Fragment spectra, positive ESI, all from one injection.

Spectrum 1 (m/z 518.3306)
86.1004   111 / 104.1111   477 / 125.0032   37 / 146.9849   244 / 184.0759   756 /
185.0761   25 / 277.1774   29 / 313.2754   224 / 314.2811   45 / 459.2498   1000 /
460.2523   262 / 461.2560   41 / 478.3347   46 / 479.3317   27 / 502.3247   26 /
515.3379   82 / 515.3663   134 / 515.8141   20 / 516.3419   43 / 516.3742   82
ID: Likely the lipid LPC 16:0 (C24H50NO7P, [M+Na]+). Estimated probability 0.84. Retention 6.7 min.
Peak formulas, by exact mass: 146.9849 C4H4O4P+; 313.2754 C19H37O3+; 459.2498 C21H41NaO7P+ (loss of C3H9N); 478.3347 C24H49NO6P+ (loss of HNaO)

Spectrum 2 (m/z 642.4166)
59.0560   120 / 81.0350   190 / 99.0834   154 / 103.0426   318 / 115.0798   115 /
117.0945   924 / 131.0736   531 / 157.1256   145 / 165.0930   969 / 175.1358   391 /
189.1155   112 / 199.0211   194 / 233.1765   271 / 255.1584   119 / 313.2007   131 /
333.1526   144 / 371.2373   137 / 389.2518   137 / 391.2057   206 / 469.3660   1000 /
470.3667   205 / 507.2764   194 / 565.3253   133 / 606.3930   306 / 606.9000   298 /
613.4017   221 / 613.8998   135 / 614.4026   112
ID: Losses from the precursor: 2 H2O to 606.3930. Small ions: 81.0350 C5H5O+. No confident formula. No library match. Retention 7.6 min.

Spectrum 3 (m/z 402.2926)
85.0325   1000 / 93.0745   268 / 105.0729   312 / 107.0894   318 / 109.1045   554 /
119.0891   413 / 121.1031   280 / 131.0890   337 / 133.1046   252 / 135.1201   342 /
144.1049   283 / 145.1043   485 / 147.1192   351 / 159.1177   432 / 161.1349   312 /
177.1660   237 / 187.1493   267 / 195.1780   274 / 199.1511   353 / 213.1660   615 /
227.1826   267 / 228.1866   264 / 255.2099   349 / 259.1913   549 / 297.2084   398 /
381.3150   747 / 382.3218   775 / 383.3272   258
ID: Small ions: 159.1177 C12H15+, 121.1031 C9H13+. No confident formula. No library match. Retention 5.0 min.

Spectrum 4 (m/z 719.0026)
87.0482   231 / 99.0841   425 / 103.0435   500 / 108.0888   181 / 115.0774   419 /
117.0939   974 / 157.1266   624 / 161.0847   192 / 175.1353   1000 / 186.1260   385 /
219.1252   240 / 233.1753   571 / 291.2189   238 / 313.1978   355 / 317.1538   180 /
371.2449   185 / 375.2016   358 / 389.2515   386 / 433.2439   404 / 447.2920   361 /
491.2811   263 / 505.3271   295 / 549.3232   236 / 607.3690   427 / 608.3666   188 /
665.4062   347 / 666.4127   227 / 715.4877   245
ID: Small ions: 115.0774 C6H11O2+. No confident formula. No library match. Retention 8.6 min.

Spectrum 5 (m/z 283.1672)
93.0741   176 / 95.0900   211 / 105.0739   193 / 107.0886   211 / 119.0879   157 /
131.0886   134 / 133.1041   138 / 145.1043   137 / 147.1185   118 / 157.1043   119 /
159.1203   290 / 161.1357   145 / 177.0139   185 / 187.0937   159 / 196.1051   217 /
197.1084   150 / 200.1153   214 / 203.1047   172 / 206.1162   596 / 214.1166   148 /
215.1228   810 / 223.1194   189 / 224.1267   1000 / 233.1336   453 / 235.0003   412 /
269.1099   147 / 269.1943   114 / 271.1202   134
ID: Ion formula probably C14H23N2O4+. This ion alone may not settle the call. Some main peaks are unassigned, so the spectrum may be mixed. Retention 5.3 min.

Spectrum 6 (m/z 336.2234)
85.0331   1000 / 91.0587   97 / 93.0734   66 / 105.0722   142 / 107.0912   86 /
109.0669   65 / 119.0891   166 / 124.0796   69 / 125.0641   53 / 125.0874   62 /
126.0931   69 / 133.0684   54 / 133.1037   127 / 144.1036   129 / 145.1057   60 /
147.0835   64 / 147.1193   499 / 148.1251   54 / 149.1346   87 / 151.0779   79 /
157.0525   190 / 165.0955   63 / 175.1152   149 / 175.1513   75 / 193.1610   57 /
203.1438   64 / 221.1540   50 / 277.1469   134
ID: Small ions: 149.1346 C11H17+, 109.0669 C7H9O+. No confident formula. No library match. Retention 4.6 min.

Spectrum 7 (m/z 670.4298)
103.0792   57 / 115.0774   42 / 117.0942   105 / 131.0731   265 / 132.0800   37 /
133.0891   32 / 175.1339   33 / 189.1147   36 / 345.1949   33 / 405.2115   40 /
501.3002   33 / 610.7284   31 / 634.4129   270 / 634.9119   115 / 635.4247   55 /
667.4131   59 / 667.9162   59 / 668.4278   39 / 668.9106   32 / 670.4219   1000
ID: Losses from the precursor: 2 H2O to 634.4129. Small ions: 115.0774 C6H11O2+. No confident formula. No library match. Retention 8.1 min.

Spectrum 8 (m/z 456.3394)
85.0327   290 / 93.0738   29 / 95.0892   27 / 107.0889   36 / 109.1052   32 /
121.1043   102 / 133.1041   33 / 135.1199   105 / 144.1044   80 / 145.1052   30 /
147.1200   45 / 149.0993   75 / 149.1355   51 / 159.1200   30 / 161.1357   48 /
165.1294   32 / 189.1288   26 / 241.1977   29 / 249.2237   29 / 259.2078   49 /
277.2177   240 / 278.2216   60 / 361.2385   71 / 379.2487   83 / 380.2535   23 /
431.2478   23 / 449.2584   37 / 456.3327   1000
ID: Ion formula probably C25H46NO6+. Retention 5.7 min.

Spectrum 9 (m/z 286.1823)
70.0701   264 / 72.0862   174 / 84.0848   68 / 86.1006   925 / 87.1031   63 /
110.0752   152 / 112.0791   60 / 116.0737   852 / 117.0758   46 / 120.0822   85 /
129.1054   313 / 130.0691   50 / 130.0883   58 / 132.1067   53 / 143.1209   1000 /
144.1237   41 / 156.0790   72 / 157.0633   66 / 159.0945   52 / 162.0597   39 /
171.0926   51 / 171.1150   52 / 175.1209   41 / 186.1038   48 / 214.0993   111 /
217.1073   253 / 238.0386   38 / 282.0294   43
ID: Small ions: 130.0883 C6H12NO2+, 120.0822 C8H10N+. No confident formula. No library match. Retention 3.0 min.

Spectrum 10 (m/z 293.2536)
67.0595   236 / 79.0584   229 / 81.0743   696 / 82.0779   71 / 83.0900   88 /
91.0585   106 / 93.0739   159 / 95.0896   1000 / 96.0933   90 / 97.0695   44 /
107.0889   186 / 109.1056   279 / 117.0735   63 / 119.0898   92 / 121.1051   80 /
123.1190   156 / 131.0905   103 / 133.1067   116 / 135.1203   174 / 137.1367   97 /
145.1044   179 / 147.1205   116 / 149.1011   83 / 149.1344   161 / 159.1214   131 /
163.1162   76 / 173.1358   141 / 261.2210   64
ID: No confident formula. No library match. Retention 7.6 min.

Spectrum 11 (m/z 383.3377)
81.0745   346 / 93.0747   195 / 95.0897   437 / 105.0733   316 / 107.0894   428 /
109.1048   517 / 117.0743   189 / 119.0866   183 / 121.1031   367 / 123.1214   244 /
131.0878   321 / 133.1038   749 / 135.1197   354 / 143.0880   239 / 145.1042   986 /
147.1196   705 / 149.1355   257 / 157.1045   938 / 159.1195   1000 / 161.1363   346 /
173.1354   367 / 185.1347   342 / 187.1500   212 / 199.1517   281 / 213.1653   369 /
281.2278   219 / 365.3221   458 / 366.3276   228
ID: Small ions: 121.1031 C9H13+, 119.0866 C9H11+. No confident formula. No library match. Retention 6.8 min.

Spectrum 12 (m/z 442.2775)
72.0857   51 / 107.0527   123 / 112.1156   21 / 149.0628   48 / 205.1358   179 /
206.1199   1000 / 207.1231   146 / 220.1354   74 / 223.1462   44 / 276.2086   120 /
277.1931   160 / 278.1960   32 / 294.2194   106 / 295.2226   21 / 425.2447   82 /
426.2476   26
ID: C25H36N3O4+; most likely C25H35N3O4 as [M+H]+. No structure assigned. Likely class: Phenols. Estimated probability 0.88. Retention 3.5 min.
Peak formulas, by exact mass: 205.1358 C12H17N2O+; 206.1199 C12H16NO2+; 220.1354 C13H18NO2+; 223.1462 C12H19N2O2+; 276.2086 C16H26N3O+; 277.1931 C16H25N2O2+; 294.2194 C16H28N3O2+; 425.2447 C25H33N2O4+ (loss of NH3)
Structure candidates for C25H35N3O4 [M+H]+, most likely first: NCCCCN(CCCNC(=O)CCc1ccc(O)cc1)C(=O)CCc1ccc(O)cc1 (in silico) 0.11; O=C(CCc1ccc(O)cc1)NCCCCNCCCNC(=O)CCc1ccc(O)cc1 (in silico) 0.05; something else 0.84

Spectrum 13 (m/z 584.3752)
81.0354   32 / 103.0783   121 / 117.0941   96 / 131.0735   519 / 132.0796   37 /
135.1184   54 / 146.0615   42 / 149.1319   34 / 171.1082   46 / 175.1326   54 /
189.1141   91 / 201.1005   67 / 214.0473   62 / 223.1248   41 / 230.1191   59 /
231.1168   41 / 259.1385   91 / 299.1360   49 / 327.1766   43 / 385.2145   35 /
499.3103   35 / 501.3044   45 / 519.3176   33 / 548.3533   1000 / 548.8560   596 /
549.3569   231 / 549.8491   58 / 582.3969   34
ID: Losses from the precursor: 2 H2O to 548.3533. Small ions: 135.1184 C10H15+. No confident formula. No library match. Retention 7.1 min.

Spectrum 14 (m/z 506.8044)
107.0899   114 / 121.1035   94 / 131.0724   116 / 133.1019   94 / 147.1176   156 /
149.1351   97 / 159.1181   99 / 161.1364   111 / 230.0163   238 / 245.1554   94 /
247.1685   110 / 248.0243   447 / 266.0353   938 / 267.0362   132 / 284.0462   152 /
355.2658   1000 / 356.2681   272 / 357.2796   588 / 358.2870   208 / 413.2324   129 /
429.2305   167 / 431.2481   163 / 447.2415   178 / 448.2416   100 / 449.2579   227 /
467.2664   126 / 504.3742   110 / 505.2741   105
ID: Small ions: 159.1181 C12H15+, 147.1176 C11H15+. No confident formula. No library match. Retention 6.4 min.

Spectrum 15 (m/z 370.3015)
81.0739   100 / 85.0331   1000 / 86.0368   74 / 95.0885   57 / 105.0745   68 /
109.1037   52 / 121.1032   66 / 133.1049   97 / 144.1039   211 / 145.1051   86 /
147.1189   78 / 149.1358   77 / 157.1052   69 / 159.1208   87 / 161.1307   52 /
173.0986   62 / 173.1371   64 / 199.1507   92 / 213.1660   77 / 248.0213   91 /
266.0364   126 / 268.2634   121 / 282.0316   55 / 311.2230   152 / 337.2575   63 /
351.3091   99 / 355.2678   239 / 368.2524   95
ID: Ion formula probably C21H40NO4+. Some main peaks are unassigned, so the spectrum may be mixed. Retention 6.1 min.

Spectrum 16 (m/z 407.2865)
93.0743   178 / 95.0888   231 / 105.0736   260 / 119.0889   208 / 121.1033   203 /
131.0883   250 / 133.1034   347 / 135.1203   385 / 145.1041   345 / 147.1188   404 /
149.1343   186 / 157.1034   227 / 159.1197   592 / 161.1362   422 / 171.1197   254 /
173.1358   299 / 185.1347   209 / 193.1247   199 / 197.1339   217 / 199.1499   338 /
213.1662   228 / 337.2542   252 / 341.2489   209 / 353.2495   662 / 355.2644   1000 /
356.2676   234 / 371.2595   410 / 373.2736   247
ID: Small ions: 149.1343 C11H17+, 147.1188 C11H15+, 121.1033 C9H13+. No confident formula. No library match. Retention 5.4 min.

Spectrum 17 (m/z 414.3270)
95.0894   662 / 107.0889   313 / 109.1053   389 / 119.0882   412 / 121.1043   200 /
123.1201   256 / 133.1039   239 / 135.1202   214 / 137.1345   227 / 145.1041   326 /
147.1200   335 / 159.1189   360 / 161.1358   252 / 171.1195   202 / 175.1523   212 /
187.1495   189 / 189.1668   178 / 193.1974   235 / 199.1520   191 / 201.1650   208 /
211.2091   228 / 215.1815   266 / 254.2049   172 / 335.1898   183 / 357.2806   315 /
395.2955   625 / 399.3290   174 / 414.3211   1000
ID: Small ions: 159.1189 C12H15+, 137.1345 C10H17+. No confident formula. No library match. Retention 6.2 min.

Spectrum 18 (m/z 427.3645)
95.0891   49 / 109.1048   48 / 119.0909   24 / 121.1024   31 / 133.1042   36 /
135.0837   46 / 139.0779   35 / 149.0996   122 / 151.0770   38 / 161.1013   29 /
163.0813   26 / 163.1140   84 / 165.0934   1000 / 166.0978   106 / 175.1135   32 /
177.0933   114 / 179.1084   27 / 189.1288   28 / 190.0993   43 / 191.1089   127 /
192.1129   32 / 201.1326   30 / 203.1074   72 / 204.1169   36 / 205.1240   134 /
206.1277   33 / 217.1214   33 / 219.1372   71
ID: Ranked ion formulas (unconfirmed): C23H47N4O3+ (score 0.11, explains 73%). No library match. Retention 8.4 min.

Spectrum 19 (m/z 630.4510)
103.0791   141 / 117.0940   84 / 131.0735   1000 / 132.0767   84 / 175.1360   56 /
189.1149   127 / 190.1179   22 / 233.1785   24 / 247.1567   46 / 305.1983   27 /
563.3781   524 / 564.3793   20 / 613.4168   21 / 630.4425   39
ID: Ion formula probably C30H64NO12+. Estimated probability 0.57. Retention 5.9 min.
Peak formulas, by exact mass: 189.1149 C9H17O4+; 247.1567 C12H23O5+; 563.3781 C29H55O10+ (loss of CH9NO2); 630.4425 C30H64NO12+ (precursor)

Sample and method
Sample origin: Mus musculus
MS platform: impact
Preparation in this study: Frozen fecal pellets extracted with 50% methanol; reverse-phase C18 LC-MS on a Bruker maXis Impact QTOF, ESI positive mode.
Sample: extract: 50% methanol; time: day 14 post-infection; material: feces; infection phase: post; health: Chagas disease (infected); method: LC-MS C18 positive ESI, maXis Impact; latitude and longitude as deposited: 32.84 N, 117.26 W; treatment: Trypanosoma cruzi infection (CL+Luc)
MassIVE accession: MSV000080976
